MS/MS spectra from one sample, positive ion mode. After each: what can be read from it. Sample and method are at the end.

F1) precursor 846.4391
119.086|100 "C9H11+"
135.081|30 "C9H11O+"
415.211|14 "C24H31O6+"
120.089|9
107.086|5 "C8H11+"
281.137|5 "C15H21O5+"
416.215|5
69.034|4
129.055|3
136.084|3
147.065|3
Interpretation: Tentative composition C48H64NO12+. Another ion of the same compound would help confirm this. It comes off at 4.8 min.

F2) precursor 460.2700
119.086|100 "C9H11+"
135.080|23 "C9H11O+"
120.089|14
107.086|11 "C8H11+"
125.096|8
227.128|5 "C12H19O4+"
99.044|5 "C5H7O2+"
83.049|5 "C5H7O+"
59.050|4 "C3H7O+"
415.215|4 "C24H31O6+ loss of C2H7N"
97.066|4
81.070|4
69.034|4
109.101|4
95.086|4
123.082|4
93.071|4
109.066|3
447.356|3
55.055|3
85.066|3
121.102|3
133.103|3
125.061|3
83.086|3
189.115|3
129.056|3
69.071|3
97.102|3
101.061|3
133.067|3
127.113|3
95.050|2
147.067|2
99.081|2
153.093|2
Interpretation: Ion C26H38NO6+, likely [M+NH4]+ of C26H34O6; structure open. A better scan would help confirm this. It comes off at 4.8 min.

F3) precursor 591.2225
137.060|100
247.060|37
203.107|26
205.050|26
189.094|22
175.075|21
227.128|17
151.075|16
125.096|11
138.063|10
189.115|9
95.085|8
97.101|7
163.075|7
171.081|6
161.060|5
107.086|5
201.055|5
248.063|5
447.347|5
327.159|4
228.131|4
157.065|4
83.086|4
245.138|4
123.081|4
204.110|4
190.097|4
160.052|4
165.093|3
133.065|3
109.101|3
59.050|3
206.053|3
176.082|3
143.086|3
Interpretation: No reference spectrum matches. No confident formula. Small ions: 97.101 C7H13+, 95.085 C7H11+. It comes off at 4.8 min.

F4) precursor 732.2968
177.055|100 "C10H9O3+"
145.028|33 "C9H5O2+"
137.060|16 "C8H9O2+"
178.058|11
203.107|3
117.033|3
146.032|3
151.075|3
327.158|3
189.091|3
163.075|3
247.060|2
Interpretation: Tentatively COc1cc(C=CC(=O)OCC(Cc2ccc(O)c(OC)c2)C(COC(=O)C=Cc2ccc(O)c(OC)c2)Cc2ccc(O)c(OC)c2)ccc1O (C40H42O12, [M+NH4]+). Class: Dibenzylbutane lignans. It comes off at 4.8 min.
Ranked candidates for C40H42O12 [M+NH4]+: COc1cc(C=CC(=O)OCC(Cc2ccc(O)c(OC)c2)C(COC(=O)C=Cc2ccc(O)c(OC)c2)Cc2ccc(O)c(OC)c2)ccc1O 65%; COc1ccc(C=CC(=O)OCC(Cc2ccc(O)c(OC)c2)C(COC(=O)C=Cc2ccc(O)c(OC)c2)Cc2ccc(O)c(OC)c2)cc1O 7%; something else 28%

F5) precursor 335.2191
335.219|100 "C20H31O4+ (precursor)"
95.086|5 "C7H11+"
107.087|3 "C8H11+"
93.071|3 "C7H9+"
99.045|3 "C5H7O2+"
81.071|3 "C6H9+"
83.086|3 "C6H11+"
195.102|3 "C11H15O3+ loss of C9H16O"
123.082|3
319.195|3
105.071|3 "C8H9+"
119.087|2 "C9H11+"
109.102|2 "C8H13+"
209.120|2
71.086|2 "C5H11+"
85.065|1 "C5H9O+"
99.081|1 "C6H11O+"
125.097|1
193.125|1
67.055|1 "C5H7+"
145.103|1
163.114|1
109.066|1 "C7H9O+"
121.102|1 "C9H13+"
299.203|1
55.055|1 "C4H7+"
294.245|1
301.182|1 "C19H25O3+ loss of CH6O"
275.202|1 "C18H27O2+ loss of C2H4O2"
317.214|1 "C20H29O3+ loss of H2O"
133.103|1
151.113|1
97.065|1 "C6H9O+"
191.109|1
111.081|1 "C7H11O+"
173.134|1 "C13H17+ loss of C7H14O4"
Interpretation: Tentative composition C20H31O4+. It comes off at 4.8 min.

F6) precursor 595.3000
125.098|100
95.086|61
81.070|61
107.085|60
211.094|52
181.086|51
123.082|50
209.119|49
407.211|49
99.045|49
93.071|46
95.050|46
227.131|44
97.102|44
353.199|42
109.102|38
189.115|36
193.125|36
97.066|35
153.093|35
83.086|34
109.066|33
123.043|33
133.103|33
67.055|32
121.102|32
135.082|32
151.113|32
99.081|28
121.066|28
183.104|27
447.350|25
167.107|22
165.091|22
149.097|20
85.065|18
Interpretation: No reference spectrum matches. No confident formula. Small ions: 121.102 C9H13+, 121.066 C8H9O+, 109.102 C8H13+, 109.066 C7H9O+, 107.085 C8H11+, 99.045 C5H7O2+, 97.102 C7H13+, 97.066 C6H9O+, 95.086 C7H11+, 93.071 C7H9+, 83.086 C6H11+, 81.070 C6H9+, 67.055 C5H7+. It comes off at 4.8 min.

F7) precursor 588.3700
227.128|100 "C12H19O4+"
125.096|75
95.085|48 "C7H11+"
59.050|48 "C3H7O+"
189.112|46 "C9H17O4+"
97.101|44 "C7H13+"
123.080|39
107.086|36 "C8H11+"
81.070|31 "C6H9+"
245.142|31
213.112|30 "C11H17O4+"
99.044|26 "C5H7O2+"
109.101|24 "C8H13+"
111.080|23 "C7H11O+"
83.086|23 "C6H11+"
93.070|22 "C7H9+"
447.348|21 "C28H47O4+ loss of C2H7NO6"
143.107|21 "C8H15O2+"
71.050|19 "C4H7O+"
109.065|19 "C7H9O+"
121.101|19 "C9H13+"
83.049|19 "C5H7O+"
153.093|18
95.049|17 "C6H7O+"
85.065|17 "C5H9O+"
119.086|17 "C9H11+"
385.223|16 "C20H33O7+"
97.066|16 "C6H9O+"
67.055|16 "C5H7+"
171.104|16
137.098|15
141.093|15
149.098|15
133.103|15
397.230|15
55.055|14 "C4H7+"
Interpretation: Tentative composition C30H54NO10+. A better scan would help confirm this. It comes off at 4.8 min.

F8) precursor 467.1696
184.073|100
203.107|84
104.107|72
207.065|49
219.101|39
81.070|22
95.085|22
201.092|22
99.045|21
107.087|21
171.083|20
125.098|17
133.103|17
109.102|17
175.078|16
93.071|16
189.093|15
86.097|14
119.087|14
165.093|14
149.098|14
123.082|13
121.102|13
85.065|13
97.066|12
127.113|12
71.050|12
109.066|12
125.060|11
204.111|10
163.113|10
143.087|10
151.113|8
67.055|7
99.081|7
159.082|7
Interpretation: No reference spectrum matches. No confident formula. Small ions: 163.113 C11H15O+, 143.087 C11H11+, 121.102 C9H13+, 109.102 C8H13+, 109.066 C7H9O+, 107.087 C8H11+, 104.107 C5H14NO+, 97.066 C6H9O+, 95.085 C7H11+, 93.071 C7H9+, 86.097 C5H12N+, 81.070 C6H9+, 67.055 C5H7+. It comes off at 4.8 min.

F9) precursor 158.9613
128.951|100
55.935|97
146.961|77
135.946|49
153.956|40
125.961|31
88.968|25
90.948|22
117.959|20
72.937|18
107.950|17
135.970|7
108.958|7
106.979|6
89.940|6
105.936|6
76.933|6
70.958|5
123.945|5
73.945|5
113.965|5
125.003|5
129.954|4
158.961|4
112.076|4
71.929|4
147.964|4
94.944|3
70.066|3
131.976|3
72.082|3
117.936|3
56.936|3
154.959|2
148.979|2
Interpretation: Likely inorganic or metal-containing ion. It comes off at 4.8 min.

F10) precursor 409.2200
409.218|100 "C20H34NaO7+ (precursor)"
209.078|18 "C9H14NaO4+"
257.048|11
95.086|8 "C7H11+"
123.081|7
99.045|7 "C5H7O2+"
125.096|7
81.070|7 "C6H9+"
227.131|7
127.112|7 "C8H15O+"
109.101|6 "C8H13+"
107.087|6 "C8H11+"
121.103|6 "C9H13+"
109.066|6 "C7H9O+"
93.071|6 "C7H9+"
183.104|5
163.114|5
137.098|5
71.050|5 "C4H7O+"
119.087|4
133.103|4
165.093|4
99.081|4 "C6H11O+"
71.086|4 "C5H11+"
205.125|4
125.061|4 "C7H9O2+"
181.124|4
97.066|4 "C6H9O+"
127.076|4 "C7H11O2+"
133.066|3 "C9H9O+"
149.097|3 "C10H13O+"
155.108|3
151.113|3 "C10H15O+"
105.070|3 "C8H9+"
135.118|3 "C10H15+"
57.070|3 "C4H9+"
Interpretation: Ion C20H34NaO7+, likely [M+Na]+ of C20H34O7; structure open. Another ion of the same compound would help confirm this. It comes off at 4.8 min.

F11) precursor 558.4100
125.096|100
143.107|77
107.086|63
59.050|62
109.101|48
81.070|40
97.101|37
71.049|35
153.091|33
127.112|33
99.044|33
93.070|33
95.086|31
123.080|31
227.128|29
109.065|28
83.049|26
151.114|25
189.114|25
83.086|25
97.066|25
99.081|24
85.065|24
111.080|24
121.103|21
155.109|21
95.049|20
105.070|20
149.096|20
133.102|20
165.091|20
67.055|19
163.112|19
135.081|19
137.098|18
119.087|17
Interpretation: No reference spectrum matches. Tentative formulas, best first: C34H56NO5+ (96% of fragment height). Small ions: 133.102 C10H13+, 109.101 C8H13+, 107.086 C8H11+, 105.070 C8H9+, 99.081 C6H11O+, 97.101 C7H13+, 97.066 C6H9O+, 95.086 C7H11+, 93.070 C7H9+, 83.086 C6H11+, 81.070 C6H9+, 67.055 C5H7+, 59.050 C3H7O+. It comes off at 4.8 min.

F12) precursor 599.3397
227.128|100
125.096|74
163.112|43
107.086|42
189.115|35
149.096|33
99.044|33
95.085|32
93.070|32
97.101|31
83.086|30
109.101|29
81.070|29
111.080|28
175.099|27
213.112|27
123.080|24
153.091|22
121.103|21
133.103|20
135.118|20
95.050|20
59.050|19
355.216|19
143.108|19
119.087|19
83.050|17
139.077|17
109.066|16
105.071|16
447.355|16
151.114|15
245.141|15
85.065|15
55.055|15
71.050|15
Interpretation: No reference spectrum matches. No confident formula. Small ions: 109.101 C8H13+, 109.066 C7H9O+, 107.086 C8H11+, 105.071 C8H9+, 97.101 C7H13+, 95.085 C7H11+, 95.050 C6H7O+, 93.070 C7H9+, 83.086 C6H11+, 81.070 C6H9+, 59.050 C3H7O+, 55.055 C4H7+. It comes off at 4.9 min.

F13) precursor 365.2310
365.230|100 "C21H33O5+ (precursor)"
249.146|64
193.123|28 "C12H17O2+ loss of C9H16O3"
99.080|17 "C6H11O+"
125.096|16
293.216|15
95.086|14 "C7H11+"
107.087|14 "C8H11+"
109.066|13 "C7H9O+"
99.045|13 "C5H7O2+"
81.071|12 "C6H9+"
121.102|12 "C9H13+"
95.050|12 "C6H7O+"
71.086|12 "C5H11+"
93.071|12 "C7H9+"
97.066|11 "C6H9O+"
250.153|11
109.102|11 "C8H13+"
123.082|11
69.071|10 "C5H9+"
133.103|9
121.066|9 "C8H9O+"
67.055|9 "C5H7+"
85.065|9 "C5H9O+"
275.203|7 "C18H27O2+ loss of C3H6O3"
119.086|6 "C9H11+"
139.113|6 "C9H15O+"
71.050|5 "C4H7O+"
207.102|5 "C12H15O3+ loss of C9H18O2"
149.098|5
105.071|5 "C8H9+"
211.096|5 "C11H15O4+ loss of C10H18O"
223.135|5
161.097|5 "C11H13O+"
135.082|5 "C9H11O+"
163.075|5 "C10H11O2+"
Interpretation: Tentative composition C21H33O5+. A better scan would help confirm this. It comes off at 4.9 min.

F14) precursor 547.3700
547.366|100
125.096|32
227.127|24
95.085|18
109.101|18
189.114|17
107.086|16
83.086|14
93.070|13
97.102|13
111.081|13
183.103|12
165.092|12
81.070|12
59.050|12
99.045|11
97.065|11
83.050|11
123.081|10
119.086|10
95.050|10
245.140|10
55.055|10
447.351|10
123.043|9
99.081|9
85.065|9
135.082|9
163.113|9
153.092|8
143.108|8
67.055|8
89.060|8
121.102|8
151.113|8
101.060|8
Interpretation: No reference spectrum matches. No confident formula. Small ions: 163.113 C11H15O+, 151.113 C10H15O+, 143.108 C8H15O2+, 121.102 C9H13+, 119.086 C9H11+, 109.101 C8H13+, 107.086 C8H11+, 97.102 C7H13+, 95.085 C7H11+, 93.070 C7H9+, 89.060 C4H9O2+, 83.086 C6H11+, 81.070 C6H9+, 67.055 C5H7+, 59.050 C3H7O+, 55.055 C4H7+. It comes off at 4.9 min.

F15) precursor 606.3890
125.096|100
227.127|84 "C12H19O4+"
189.112|78 "C9H17O4+"
97.101|56 "C7H13+"
107.085|39 "C8H11+"
241.143|36 "C13H21O4+"
203.128|36 "C10H19O4+"
81.070|33 "C6H9+"
139.114|29
401.256|28 "C21H37O7+"
245.138|28 "C12H21O5+"
121.101|26 "C9H13+"
387.237|26 "C20H35O7+"
83.086|25 "C6H11+"
383.243|25 "C21H35O6+"
59.050|24 "C3H7O+"
429.247|21 "C22H37O8+ loss of C8H19NO3"
95.086|20 "C7H11+"
143.107|19 "C8H15O2+"
93.070|19 "C7H9+"
79.054|19 "C6H7+"
109.102|17 "C8H13+"
55.055|17 "C4H7+"
97.066|16 "C6H9O+"
228.134|16
553.347|16
171.104|15
447.356|15
67.055|15 "C5H7+"
109.066|15 "C7H9O+"
153.093|14
369.233|14
83.050|14 "C5H7O+"
95.050|14 "C6H7O+"
99.045|13 "C5H7O2+"
135.082|13
Interpretation: Tentative composition C30H56NO11+. It comes off at 4.9 min.

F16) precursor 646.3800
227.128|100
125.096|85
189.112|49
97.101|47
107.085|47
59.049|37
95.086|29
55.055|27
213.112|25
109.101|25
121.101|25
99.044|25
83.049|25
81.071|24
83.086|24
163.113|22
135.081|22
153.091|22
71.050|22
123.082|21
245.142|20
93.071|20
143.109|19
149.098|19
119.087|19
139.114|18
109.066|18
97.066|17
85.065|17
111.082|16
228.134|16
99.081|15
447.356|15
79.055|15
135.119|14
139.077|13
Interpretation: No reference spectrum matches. Tentative formulas, best first: C32H56NO12+ (96% of fragment height). Small ions: 121.101 C9H13+, 111.082 C7H11O+, 109.101 C8H13+, 109.066 C7H9O+, 107.085 C8H11+, 99.081 C6H11O+, 97.101 C7H13+, 97.066 C6H9O+, 95.086 C7H11+, 93.071 C7H9+, 83.086 C6H11+, 81.071 C6H9+, 79.055 C6H7+, 59.049 C3H7O+, 55.055 C4H7+. It comes off at 4.9 min.

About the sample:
Species: Homo sapiens
MS platform: Q Exactive
Preparation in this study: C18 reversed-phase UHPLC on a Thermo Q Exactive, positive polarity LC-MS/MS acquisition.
This injection: material: feces; method: C18 RP-UHPLC, positive mode, Q Exactive
Project: ONR HumanStudy
